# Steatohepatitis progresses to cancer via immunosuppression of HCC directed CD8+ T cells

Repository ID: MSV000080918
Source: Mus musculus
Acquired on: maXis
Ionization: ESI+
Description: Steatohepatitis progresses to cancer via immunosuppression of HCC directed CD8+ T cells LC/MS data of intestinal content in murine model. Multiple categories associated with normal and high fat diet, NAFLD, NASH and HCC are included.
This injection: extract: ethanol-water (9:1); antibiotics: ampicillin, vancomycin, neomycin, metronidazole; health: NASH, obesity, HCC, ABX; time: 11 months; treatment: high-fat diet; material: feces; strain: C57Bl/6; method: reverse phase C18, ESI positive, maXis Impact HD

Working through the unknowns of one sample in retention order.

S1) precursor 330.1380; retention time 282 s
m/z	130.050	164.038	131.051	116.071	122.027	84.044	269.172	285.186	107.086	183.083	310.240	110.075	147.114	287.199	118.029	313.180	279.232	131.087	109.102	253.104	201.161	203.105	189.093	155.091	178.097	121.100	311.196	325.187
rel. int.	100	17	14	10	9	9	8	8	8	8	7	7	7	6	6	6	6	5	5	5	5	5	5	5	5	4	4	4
Tentative composition C15H24NO5S+. (p = 0.60)

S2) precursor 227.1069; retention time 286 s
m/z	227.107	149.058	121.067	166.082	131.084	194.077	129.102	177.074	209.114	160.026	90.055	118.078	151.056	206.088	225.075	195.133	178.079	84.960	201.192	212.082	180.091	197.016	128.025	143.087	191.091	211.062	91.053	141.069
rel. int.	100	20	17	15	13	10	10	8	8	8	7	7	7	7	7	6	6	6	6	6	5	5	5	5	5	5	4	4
By mass alone: 143.087 C11H11+, 90.055 C3H8NO2+.

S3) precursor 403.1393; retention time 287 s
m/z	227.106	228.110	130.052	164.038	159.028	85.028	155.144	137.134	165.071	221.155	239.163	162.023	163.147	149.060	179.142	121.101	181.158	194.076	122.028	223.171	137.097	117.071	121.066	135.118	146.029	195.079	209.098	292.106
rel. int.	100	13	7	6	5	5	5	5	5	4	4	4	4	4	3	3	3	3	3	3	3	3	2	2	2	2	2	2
Neutral losses: C6H8O6 to 227.106. C21H23O8+; most likely C21H22O8 as [M+H]+. No structure assigned. (p = 0.78)

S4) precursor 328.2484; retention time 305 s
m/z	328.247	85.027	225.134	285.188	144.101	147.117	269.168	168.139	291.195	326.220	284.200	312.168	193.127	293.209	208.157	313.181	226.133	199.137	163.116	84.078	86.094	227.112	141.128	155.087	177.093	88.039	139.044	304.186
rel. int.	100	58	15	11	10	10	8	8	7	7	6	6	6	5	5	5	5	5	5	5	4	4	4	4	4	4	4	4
Fragments: 168.139 C10H18NO+, 147.117 C11H15+, 144.101 C7H14NO2+, 85.027 C4H5O2+. Tentative composition C18H34NO4+. (p = 0.57)

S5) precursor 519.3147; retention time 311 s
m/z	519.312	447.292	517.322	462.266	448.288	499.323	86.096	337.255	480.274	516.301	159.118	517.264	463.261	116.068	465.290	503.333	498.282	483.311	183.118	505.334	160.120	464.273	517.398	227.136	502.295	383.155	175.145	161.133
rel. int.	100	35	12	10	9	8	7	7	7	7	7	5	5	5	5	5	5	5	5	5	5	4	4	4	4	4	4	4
By mass alone: 86.096 C5H12N+. Commonly read as 86.096 (leucine or isoleucine immonium), though other structures fit.

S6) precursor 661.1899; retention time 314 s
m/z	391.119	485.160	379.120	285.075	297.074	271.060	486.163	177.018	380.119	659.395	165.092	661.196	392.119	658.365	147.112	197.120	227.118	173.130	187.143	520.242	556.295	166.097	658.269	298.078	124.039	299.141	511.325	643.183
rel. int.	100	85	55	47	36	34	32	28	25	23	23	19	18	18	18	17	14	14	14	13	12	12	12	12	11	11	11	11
Neutral losses: H2O to 643.183, C6H8O6 to 485.160. Formula candidates: C27H37N2O15S+ 0.22; C30H33N2O15+ 0.08.

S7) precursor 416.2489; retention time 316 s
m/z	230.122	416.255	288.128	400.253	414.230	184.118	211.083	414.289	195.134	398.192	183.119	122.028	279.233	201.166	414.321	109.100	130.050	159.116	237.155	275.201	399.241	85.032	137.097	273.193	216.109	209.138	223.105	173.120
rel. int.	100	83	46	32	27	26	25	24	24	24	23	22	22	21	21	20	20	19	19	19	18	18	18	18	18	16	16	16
Formula candidates: C21H38NO5S+ 0.12.

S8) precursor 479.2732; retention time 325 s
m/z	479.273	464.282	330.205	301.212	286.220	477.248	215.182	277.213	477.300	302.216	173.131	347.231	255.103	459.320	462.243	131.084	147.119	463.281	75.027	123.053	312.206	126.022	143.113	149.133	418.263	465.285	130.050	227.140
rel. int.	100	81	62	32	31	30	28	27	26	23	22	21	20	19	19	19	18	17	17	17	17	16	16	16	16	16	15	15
Neutral losses: C5H8O4 to 347.231. Tentative composition C25H39N2O7+. This scan alone may not settle the call. (p = 0.78)

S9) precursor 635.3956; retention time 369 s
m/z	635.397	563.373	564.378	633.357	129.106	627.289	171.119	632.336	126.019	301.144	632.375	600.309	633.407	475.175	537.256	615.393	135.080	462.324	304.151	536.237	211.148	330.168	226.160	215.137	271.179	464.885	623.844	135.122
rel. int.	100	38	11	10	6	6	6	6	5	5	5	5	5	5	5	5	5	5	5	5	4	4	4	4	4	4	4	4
Tentative composition C30H60NaO12+. Another ion of the same compound would help confirm this.

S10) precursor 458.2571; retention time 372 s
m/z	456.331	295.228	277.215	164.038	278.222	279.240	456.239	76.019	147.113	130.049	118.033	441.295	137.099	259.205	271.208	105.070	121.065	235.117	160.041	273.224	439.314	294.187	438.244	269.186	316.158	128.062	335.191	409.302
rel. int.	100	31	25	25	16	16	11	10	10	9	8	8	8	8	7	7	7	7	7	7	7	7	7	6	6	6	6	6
Main product ions: 295.228 C18H31O3+, 277.215 C18H29O2+, 164.038 C5H10NO3S+, 130.049 C5H8NO3+. Tentative composition C23H40NO6S+.

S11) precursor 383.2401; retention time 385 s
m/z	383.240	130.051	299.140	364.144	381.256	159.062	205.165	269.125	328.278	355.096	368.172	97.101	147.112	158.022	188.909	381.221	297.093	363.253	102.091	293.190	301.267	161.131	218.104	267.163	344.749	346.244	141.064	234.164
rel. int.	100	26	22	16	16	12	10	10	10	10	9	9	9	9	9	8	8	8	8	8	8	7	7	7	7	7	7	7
By mass alone: 147.112 C6H15N2O2+, 97.101 C7H13+.

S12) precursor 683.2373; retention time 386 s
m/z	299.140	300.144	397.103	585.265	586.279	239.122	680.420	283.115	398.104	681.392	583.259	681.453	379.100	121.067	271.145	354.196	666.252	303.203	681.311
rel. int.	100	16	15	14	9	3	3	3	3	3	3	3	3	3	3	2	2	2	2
Tentative composition C33H39N4O10S+. (p = 0.66).
Candidates for C33H38N4O10S [M+H]+, with the chance of each: 0.07 C=CC1=C(C)C(=Cc2[nH]c(Cc3[nH]c(C=C4NC(=O)C(C)=C4CCOS(=O)(=O)O)c(C)c3CCC(=O)O)c(CCC(=O)O)c2C)NC1=O (in silico); 0.04 C=CC1=C(C)C(=O)NC1=Cc1[nH]c(Cc2[nH]c(C=C3NC(=O)C(CCOS(=O)(=O)O)=C3C)c(C)c2CCC(=O)O)c(CCC(=O)O)c1C (in silico); 0.89 other

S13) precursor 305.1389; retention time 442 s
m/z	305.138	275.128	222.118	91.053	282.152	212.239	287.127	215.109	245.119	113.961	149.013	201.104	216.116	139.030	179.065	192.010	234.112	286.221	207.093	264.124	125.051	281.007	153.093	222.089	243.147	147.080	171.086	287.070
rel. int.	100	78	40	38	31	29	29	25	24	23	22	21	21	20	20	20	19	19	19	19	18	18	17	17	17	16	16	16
Neutral losses: CH2O to 275.128, C2H4O2 to 245.119. Assigned ions: 287.127 C17H19O4+, 275.128 C16H19O4+, 91.053 C7H7+. Tentative composition C17H21O5+.

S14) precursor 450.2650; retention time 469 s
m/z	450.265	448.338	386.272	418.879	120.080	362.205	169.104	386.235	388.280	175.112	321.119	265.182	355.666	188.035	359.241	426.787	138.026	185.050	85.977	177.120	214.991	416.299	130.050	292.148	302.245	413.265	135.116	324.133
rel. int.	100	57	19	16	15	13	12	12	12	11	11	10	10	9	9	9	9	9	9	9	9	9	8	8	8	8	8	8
C23H41NNaO4S+; most likely C23H41NO4S as [M+Na]+. No structure assigned. Another ion of the same compound would help confirm this. (p = 0.75)

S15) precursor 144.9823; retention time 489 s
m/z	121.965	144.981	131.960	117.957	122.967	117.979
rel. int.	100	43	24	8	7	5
Likely inorganic or metal-containing ion. (p = 0.80)
